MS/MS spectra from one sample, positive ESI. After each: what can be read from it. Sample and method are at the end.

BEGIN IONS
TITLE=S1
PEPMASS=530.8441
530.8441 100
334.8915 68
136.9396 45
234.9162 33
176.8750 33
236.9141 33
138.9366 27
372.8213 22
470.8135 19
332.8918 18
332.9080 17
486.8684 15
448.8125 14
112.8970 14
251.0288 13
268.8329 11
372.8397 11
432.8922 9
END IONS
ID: Reads as inorganic or metal-containing ion. Eluted at 29 s.

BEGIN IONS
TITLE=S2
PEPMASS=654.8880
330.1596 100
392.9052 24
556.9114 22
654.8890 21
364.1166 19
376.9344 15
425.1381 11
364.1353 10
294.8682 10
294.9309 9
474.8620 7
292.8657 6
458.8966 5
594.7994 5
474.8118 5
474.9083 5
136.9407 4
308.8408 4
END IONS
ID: Reads as inorganic or metal-containing ion. Eluted at 29 s.

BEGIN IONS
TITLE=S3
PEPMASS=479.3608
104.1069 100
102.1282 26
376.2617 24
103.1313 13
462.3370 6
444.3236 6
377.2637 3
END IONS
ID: Ranked ion formulas (unconfirmed): C26H47N4O4+ (score 0.76, explains 66%). The first would be C26H46N4O4 as [M+H]+. If C26H47N4O4+: assigned ions: 444.3236 C26H42N3O3+, 104.1069 C5H14NO+, 102.1282 C6H16N+. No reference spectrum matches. Eluted at 34 s.

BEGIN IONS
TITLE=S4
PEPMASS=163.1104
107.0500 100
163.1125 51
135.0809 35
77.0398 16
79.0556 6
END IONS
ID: Fragments with one fitting formula: 135.0809 C9H11O+. No formula scored well. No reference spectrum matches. Eluted at 35 s.

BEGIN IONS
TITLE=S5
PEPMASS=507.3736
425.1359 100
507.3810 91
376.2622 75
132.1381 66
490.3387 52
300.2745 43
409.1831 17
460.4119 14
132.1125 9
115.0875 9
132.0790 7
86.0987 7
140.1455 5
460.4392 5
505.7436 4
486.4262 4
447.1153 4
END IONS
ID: Fragments with one fitting formula: 132.1381 C7H18NO+, 132.1125 C5H14N3O+. No formula scored well. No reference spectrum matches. Eluted at 39 s.

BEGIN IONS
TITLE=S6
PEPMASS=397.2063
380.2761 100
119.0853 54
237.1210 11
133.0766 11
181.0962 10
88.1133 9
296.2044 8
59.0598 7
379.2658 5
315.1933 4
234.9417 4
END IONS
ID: Fragments with one fitting formula: 119.0853 C9H11+, 59.0598 C2H7N2+. No formula scored well. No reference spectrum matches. Eluted at 43 s.

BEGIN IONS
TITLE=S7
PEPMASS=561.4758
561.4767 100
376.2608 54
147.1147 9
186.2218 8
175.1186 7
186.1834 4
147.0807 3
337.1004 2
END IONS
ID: Ranked ion formulas (unconfirmed): C33H61N4O3+ (score 0.23, explains 58%). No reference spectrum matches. Eluted at 44 s.

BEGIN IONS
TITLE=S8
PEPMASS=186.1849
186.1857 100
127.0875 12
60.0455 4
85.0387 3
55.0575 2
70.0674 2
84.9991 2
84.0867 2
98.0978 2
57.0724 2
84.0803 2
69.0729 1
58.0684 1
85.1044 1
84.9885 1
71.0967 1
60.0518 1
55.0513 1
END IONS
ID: Fragments with one fitting formula: 84.0803 C5H10N+. No formula scored well. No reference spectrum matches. Eluted at 48 s.

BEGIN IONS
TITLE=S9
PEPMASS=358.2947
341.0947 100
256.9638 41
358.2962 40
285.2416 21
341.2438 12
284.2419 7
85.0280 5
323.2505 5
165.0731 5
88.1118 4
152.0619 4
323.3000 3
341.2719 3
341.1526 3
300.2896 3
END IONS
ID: Tentative composition C20H40NO4+. A better scan would help confirm this. Some main peaks are unassigned, so the spectrum may be mixed. Eluted at 52 s.

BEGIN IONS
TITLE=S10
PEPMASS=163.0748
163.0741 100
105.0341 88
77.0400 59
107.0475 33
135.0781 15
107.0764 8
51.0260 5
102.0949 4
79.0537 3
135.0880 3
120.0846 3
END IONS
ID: The ion is C10H11O2+. A better scan would help confirm this. Eluted at 56 s.

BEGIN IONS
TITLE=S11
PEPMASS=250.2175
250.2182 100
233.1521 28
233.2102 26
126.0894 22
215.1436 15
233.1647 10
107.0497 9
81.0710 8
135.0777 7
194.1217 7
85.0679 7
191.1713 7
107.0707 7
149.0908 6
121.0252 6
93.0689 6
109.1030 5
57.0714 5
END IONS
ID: Fragments with one fitting formula: 107.0497 C7H7O+. No formula scored well. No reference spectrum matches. Eluted at 58 s.

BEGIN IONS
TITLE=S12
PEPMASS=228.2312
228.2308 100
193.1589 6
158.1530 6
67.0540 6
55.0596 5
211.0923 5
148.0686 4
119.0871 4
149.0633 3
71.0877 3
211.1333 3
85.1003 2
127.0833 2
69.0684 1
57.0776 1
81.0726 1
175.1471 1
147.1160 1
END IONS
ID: Fragments with one fitting formula: 85.1003 C6H13+. No formula scored well. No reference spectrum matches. Eluted at 64 s.

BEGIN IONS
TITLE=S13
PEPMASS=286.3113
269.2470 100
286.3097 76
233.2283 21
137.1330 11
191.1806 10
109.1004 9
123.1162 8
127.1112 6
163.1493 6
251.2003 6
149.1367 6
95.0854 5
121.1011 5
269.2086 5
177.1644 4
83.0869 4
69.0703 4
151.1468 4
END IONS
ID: No formula scored well. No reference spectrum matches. Eluted at 67 s.

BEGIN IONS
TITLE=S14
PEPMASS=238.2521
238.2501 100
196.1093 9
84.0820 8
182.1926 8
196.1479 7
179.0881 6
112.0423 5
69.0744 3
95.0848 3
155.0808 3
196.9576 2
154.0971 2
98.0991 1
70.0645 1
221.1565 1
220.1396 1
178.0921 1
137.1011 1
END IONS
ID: Fragments with one fitting formula: 95.0848 C7H11+, 70.0645 C4H8N+. No formula scored well. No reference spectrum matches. Eluted at 68 s.

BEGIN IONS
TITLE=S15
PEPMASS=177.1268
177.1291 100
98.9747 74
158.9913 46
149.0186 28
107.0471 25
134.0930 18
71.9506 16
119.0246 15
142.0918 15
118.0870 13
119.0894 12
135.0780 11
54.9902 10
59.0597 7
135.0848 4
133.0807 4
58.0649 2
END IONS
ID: No formula scored well. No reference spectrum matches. Eluted at 73 s.

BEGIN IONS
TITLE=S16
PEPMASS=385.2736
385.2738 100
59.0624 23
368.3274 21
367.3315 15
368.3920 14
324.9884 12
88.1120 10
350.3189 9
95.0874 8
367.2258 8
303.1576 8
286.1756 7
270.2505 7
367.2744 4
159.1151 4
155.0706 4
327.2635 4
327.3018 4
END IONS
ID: Fragments with one fitting formula: 155.0706 C8H11O3+, 88.1120 C5H14N+. No formula scored well. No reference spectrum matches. Eluted at 74 s.

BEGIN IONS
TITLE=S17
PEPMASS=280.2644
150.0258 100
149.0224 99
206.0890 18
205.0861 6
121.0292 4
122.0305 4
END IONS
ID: The ion is C18H34NO+. Another ion of the same compound would help confirm this. Some main peaks are unassigned, so the spectrum may be mixed. Eluted at 77 s.

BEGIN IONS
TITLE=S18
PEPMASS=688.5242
688.5240 100 precursor
503.3071 11 C22H47O12+
671.4984 5
133.0856 3 C6H13O3+
686.3253 1
177.1077 1
505.3530 1
89.0587 1 C4H9O2+
327.2042 1
221.1343 1
628.1661 1
525.1780 1
653.4349 1
END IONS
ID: Likely formula C34H70O12 ([M+NH4]+, ion C34H74NO12+). A better scan would help confirm this. Eluted at 86 s.
Candidates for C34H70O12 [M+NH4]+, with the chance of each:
- CCCCCCCCCCCCOCCOCCOCCOCCOCCOCCOCCOCCOCCOCCOCCO (0.23)
- other (0.77)

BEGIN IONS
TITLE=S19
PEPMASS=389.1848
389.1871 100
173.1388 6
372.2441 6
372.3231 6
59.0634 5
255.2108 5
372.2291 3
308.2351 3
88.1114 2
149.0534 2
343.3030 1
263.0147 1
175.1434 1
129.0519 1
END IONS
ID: Fragments with one fitting formula: 173.1388 C7H17N4O+, 88.1114 C5H14N+. No formula scored well. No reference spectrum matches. Eluted at 100 s.

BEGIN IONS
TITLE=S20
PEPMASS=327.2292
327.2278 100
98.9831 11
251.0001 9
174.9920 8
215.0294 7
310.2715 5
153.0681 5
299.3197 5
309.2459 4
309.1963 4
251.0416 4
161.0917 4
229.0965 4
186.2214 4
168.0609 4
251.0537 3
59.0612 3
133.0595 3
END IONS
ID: Fragments with one fitting formula: 161.0917 C6H13N2O3+, 59.0612 C2H7N2+. No formula scored well. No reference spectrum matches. Eluted at 110 s.

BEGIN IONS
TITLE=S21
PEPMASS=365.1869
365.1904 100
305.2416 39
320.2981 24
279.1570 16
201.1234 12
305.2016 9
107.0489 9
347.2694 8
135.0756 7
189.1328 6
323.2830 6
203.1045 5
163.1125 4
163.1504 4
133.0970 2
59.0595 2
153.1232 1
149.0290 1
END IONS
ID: Fragments with one fitting formula: 163.1125 C11H15O+, 133.0970 C5H13N2O2+. No formula scored well. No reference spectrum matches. Eluted at 113 s.

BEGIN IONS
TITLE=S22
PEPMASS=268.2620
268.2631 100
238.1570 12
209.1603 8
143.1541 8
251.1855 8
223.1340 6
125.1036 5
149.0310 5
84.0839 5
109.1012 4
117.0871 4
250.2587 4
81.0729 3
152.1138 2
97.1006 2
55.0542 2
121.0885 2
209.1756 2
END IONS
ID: Fragments with one fitting formula: 109.1012 C8H13+, 97.1006 C7H13+, 55.0542 C4H7+. No formula scored well. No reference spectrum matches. Eluted at 115 s.

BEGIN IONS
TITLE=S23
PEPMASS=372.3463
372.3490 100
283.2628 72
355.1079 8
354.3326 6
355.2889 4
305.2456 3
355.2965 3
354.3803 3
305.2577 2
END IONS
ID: Ranked ion formulas (unconfirmed): C22H46NO3+ (score 0.67, explains 31%). The first would be C22H45NO3 as [M+H]+. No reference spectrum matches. Eluted at 116 s.

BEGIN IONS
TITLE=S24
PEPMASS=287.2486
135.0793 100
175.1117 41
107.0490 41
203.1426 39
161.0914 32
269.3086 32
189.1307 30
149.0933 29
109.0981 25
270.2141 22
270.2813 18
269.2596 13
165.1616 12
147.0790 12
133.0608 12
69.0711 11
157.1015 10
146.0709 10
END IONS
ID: Fragments with one fitting formula: 157.1015 C12H13+. No formula scored well. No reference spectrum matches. Eluted at 133 s.

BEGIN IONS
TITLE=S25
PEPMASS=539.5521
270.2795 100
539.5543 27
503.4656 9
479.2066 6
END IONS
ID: Possibly a dimer of the ion at 270.2795. Ranked ion formulas (unconfirmed): C34H71N2O2+ (score 0.71, explains 50%). The first would be C34H70N2O2 as [M+H]+. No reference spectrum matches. Eluted at 156 s.

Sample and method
Organism or sample type: Mus musculus
Strain: C57BL/6
Time: 16 weeks of age
Material: dorsal root ganglia
Treatment: high-fat diet plus streptozotocin
Data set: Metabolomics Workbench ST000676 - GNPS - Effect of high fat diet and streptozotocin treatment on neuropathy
